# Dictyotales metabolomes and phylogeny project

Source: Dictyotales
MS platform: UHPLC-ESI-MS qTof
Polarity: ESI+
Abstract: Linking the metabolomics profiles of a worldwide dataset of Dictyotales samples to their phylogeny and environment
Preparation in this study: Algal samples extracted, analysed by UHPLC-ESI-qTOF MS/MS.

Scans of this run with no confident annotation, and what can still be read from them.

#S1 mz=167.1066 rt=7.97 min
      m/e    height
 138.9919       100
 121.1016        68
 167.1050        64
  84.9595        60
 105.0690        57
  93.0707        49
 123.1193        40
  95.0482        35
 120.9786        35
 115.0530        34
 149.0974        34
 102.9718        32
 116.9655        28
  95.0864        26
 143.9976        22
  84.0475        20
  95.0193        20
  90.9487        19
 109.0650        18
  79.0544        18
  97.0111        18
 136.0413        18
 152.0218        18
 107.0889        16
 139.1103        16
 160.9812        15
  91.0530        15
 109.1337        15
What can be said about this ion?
Mass differences fit H2O to 149.0974, CH2O2 to 121.1016. Small ions: 121.1016 C9H13+, 109.0650 C7H9O+, 105.0690 C8H9+, 95.0864 C7H11+, 93.0707 C7H9+, 79.0544 C6H7+. Formula: undetermined. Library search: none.

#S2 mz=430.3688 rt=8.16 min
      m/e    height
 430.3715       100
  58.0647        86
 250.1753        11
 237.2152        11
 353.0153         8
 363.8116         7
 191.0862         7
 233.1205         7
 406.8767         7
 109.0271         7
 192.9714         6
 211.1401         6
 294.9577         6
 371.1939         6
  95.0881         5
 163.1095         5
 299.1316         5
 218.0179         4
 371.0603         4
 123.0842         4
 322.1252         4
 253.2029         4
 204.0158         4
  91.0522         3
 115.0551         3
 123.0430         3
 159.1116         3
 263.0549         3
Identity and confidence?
Small ions: 58.0647 C3H8N+. Formula candidates: C28H48NO2+, score 0.12. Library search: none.

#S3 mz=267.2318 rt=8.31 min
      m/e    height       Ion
  85.0286       100 C4H5O2+
 267.2333        29 C17H31O2+ (precursor)
 113.0625        14
 109.0997        11
 133.1083         9
  95.0479         8
 107.0835         8
 136.1216         7
  95.0848         7  C7H11+
 250.1748         7
 121.1009         7  C9H13+
 250.2003         7
 123.1154         7
  91.0543         6   C7H7+
  85.0521         6
  97.0312         6
 148.1151         6
 100.0820         6
 188.0465         6
 137.1285         5
 124.1193         5
 209.1633         5
 161.0329         5
 253.9245         5
 152.0650         5
 140.0333         5
  82.0647         4
 155.0822         4
Annotation?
Ion C17H31O2+, likely [M+H]+ of C17H30O2; structure open. (p = 0.90).
Structure candidates for C17H30O2 [M+H]+, most likely first: Hydroprene, CCOC(=O)C=C(C)C=CCC(C)CCCC(C)C, p=0.46 | ethyl 3,7,9,10-tetramethylundeca-2,4-dienoate, CCOC(=O)C=C(C)C=CCC(C)CC(C)C(C)C, p=0.07 | ethyl 3,7,10,10-tetramethylundeca-2,4-dienoate, CCOC(=O)C=C(C)C=CCC(C)CCC(C)(C)C, p=0.03 | other, p=0.44

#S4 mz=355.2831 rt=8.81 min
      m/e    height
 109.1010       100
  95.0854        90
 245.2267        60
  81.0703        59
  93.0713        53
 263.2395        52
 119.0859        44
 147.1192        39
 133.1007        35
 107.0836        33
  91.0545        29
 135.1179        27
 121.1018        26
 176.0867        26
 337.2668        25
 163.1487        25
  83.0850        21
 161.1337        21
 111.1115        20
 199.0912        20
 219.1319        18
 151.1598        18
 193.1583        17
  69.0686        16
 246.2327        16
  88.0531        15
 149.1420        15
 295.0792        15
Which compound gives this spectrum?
Ion C21H39O4+, likely [M+H]+ of C21H38O4; structure open.

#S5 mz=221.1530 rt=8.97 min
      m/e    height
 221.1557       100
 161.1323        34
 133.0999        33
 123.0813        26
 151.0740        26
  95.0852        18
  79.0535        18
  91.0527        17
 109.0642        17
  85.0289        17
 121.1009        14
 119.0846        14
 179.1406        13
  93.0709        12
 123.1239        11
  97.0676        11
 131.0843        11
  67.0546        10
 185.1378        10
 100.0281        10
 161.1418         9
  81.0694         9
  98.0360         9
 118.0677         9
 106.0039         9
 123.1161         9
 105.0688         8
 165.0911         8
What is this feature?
Mass differences fit C4H8 to 165.0911, C2H4O2 to 161.1323. Small ions: 161.1323 C12H17+, 123.1161 C9H15+, 123.0813 C8H11O+, 121.1009 C9H13+, 119.0846 C9H11+, 95.0852 C7H11+, 85.0289 C4H5O2+, 81.0694 C6H9+, 79.0535 C6H7+, 67.0546 C5H7+. Formula: undetermined. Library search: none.

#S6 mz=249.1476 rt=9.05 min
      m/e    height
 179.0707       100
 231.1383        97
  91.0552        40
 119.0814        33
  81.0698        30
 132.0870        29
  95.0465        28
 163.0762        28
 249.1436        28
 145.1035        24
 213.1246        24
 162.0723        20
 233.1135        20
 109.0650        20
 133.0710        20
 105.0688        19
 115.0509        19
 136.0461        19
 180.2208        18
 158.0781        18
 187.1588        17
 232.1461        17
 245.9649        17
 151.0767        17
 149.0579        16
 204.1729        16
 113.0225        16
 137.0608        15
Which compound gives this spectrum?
Ion formula C15H21O3+; adduct and structure open.

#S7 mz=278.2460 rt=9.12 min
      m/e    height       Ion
  95.0851       100  C7H11+
  81.0695        65   C6H9+
  67.0544        50   C5H7+
 109.1016        39  C8H13+
  91.0544        32   C7H7+
 261.2196        29
  93.0701        25   C7H9+
  79.0543        23   C6H7+
 243.2129        22
 121.1006        21  C9H13+
 107.0852        21  C8H11+
 145.0987        20
 105.0700        19   C8H9+
 123.1171        17  C9H15+
 163.1486        16 C12H19+
 149.1341        16
 119.0854        15  C9H11+
 233.2236        14
 135.1161        14 C10H15+
 147.1214        14
 113.0997        13
 167.0292        13
  55.0530        13
 100.0749        13 C5H10NO+
 156.1399        12
 219.2072        12
 150.1029        11 C10H14O+•
 184.1432        11
What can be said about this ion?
A weak lead: FA 18:3 amide, C18H31NO, [M+H]+. (p = 0.52)

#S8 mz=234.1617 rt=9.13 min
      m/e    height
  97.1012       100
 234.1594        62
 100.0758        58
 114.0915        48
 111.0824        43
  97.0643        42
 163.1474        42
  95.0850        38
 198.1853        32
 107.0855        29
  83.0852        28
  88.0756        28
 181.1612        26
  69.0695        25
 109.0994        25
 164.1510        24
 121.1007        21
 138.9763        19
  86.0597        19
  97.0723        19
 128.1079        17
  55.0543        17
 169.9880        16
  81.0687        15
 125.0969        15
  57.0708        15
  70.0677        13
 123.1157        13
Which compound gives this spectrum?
Mass differences fit HCl to 198.1853. Small ions: 163.1474 C12H19+, 125.0969 C8H13O+, 114.0915 C6H12NO+, 107.0855 C8H11+, 100.0758 C5H10NO+, 97.1012 C7H13+, 88.0756 C4H10NO+, 86.0597 C4H8NO+, 83.0852 C6H11+, 69.0695 C5H9+, 57.0708 C4H9+, 55.0543 C4H7+. Formula: undetermined. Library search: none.

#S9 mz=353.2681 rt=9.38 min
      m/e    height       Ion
  93.0697       100   C7H9+
 243.2105        89 C18H27+
 261.2227        82 C18H29O+ (C3H8O3 lost)
  81.0695        56   C6H9+
  95.0842        56
 121.1021        54  C9H13+
 177.1653        45
 109.1018        41  C8H13+
 135.1181        38
 107.0864        35  C8H11+
 145.1003        32 C11H13+
 149.1320        32 C11H17+
 163.1457        31
  91.0546        31   C7H7+
 159.1188        30
 105.0694        26   C8H9+
 131.0873        24
 161.1284        24
 233.2241        23
  79.0544        23   C6H7+
 133.1017        21 C10H13+
 244.2131        21
 173.1332        20 C13H17+
 117.0715        19
 262.2231        19
 123.1187        18
 113.0966        18 C7H13O+
 165.1642        17 C12H21+
Which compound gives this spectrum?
A weak lead: MG 18:3, C21H36O4, [M+H]+. (p = 0.56)

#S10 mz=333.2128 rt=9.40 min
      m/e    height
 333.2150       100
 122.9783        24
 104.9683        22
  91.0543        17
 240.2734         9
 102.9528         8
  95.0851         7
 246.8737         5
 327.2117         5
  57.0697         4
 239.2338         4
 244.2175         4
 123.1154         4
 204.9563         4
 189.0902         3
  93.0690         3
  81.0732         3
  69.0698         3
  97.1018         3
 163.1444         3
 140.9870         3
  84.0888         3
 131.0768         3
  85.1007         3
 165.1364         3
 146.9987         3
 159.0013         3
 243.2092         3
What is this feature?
Small ions: 97.1018 C7H13+, 95.0851 C7H11+, 93.0690 C7H9+, 91.0543 C7H7+, 85.1007 C6H13+, 69.0698 C5H9+, 57.0697 C4H9+. Commonly read as 91.0543 (benzyl or tropylium), though other structures fit. Formula: undetermined. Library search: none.

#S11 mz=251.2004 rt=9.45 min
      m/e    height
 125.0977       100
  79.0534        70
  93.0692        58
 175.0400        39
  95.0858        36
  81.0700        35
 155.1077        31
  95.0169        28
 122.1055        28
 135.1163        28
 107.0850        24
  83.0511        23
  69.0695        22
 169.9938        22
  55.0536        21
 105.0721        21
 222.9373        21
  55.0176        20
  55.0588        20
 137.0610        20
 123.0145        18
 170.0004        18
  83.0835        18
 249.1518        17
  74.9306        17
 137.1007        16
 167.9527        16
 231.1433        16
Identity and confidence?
Ion C16H27O2+, likely [M+H]+ of C16H26O2; structure open. Much of the strong signal is not assigned to this ion.

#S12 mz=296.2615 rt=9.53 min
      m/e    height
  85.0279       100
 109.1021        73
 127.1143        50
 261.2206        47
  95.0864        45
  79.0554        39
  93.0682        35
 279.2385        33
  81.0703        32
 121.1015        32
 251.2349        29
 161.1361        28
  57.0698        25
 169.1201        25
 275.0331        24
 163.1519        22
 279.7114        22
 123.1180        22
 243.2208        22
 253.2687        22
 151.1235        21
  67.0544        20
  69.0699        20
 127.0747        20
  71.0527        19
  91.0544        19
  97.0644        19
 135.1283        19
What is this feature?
Small ions: 95.0864 C7H11+, 91.0544 C7H7+, 85.0279 C4H5O2+, 81.0703 C6H9+, 69.0699 C5H9+, 67.0544 C5H7+, 57.0698 C4H9+. Commonly read as 91.0544 (benzyl or tropylium), though other structures fit. Formula: undetermined. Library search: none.

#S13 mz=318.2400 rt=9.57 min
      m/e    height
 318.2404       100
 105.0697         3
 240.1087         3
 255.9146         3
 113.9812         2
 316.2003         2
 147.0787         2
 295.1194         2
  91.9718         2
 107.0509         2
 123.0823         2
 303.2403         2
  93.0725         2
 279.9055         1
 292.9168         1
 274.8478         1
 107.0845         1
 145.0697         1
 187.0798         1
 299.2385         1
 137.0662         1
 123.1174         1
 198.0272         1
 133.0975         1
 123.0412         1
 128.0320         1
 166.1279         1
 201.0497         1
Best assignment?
Ion formula C18H33NNaO2+; adduct and structure open. This ion alone may not settle the call.

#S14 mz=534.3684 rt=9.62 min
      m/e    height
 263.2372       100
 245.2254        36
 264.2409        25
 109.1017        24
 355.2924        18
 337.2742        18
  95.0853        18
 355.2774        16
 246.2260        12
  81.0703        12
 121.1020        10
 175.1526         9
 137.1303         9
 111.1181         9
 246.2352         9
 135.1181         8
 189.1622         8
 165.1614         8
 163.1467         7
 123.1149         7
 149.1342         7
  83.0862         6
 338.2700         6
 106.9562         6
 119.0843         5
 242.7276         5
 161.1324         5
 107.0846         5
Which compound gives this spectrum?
Small ions: 161.1324 C12H17+, 121.1020 C9H13+, 109.1017 C8H13+, 95.0853 C7H11+, 83.0862 C6H11+, 81.0703 C6H9+. Formula: undetermined. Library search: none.

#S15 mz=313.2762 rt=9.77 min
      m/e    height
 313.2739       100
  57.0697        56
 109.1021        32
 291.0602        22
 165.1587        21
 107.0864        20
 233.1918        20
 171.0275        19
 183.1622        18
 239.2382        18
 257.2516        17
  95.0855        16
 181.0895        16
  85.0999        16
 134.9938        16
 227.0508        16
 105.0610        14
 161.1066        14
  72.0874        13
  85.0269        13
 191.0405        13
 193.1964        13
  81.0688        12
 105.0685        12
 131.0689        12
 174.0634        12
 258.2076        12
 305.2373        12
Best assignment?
Small ions: 107.0864 C8H11+, 95.0855 C7H11+, 57.0697 C4H9+. Formula: undetermined. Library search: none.

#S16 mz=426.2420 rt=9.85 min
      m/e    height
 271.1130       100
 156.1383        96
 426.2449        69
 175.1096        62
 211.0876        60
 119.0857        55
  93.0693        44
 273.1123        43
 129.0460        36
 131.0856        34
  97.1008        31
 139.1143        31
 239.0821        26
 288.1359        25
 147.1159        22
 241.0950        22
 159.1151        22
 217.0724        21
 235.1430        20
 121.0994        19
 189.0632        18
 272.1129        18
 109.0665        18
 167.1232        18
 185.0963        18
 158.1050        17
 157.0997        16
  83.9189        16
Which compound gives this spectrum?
Small ions: 147.1159 C11H15+, 131.0856 C10H11+, 119.0857 C9H11+, 97.1008 C7H13+, 93.0693 C7H9+. Formula: undetermined. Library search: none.

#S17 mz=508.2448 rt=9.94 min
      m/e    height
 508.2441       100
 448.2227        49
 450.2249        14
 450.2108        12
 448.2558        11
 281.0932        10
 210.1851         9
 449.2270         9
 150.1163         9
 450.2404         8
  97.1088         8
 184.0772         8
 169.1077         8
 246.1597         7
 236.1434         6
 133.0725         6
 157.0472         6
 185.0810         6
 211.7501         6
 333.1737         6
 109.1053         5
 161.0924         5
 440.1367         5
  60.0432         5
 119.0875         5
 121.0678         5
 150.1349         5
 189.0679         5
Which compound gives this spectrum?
Mass differences fit C2H4O2 to 448.2227. Small ions: 169.1077 C7H13N4O+. Formula: undetermined. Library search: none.

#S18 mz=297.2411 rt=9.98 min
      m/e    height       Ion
 183.1379       100 C11H19O2+
 153.1285        59
  95.0853        50  C7H11+
 169.1577        49 C11H21O+
 251.2386        36
 135.1169        35 C10H15+
  81.0696        32   C6H9+
  85.0277        27 C4H5O2+
  83.0854        26  C6H11+
 107.0847        25  C8H11+
 109.1017        24  C8H13+
  57.0705        19   C4H9+
  55.0536        19   C4H7+
  93.0712        19
  67.0545        18   C5H7+
  55.0176        16  C3H3O+
 121.1034        15
 141.1272        14 C9H17O+
 279.2362        14
 154.1300        13
 233.2269        13 C17H29+ (CH2O2 + H2O lost)
  83.0492        13  C5H7O+
 123.1222        12
 252.2456        11
 184.1422        10
  91.0537        10   C7H7+
  57.0328         9  C3H5O+
  79.0555         9
What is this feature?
Ion formula C18H33O3+; adduct and structure open. (p = 1.00)

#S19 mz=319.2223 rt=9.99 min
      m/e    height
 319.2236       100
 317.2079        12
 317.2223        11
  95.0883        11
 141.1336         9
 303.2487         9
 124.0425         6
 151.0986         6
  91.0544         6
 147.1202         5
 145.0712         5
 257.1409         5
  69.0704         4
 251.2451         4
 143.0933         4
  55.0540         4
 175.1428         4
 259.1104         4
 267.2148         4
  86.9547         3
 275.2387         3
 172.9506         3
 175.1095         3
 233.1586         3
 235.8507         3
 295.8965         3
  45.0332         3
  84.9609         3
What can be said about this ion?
Ion formula C18H32NaO3+; adduct and structure open. This ion alone may not settle the call.
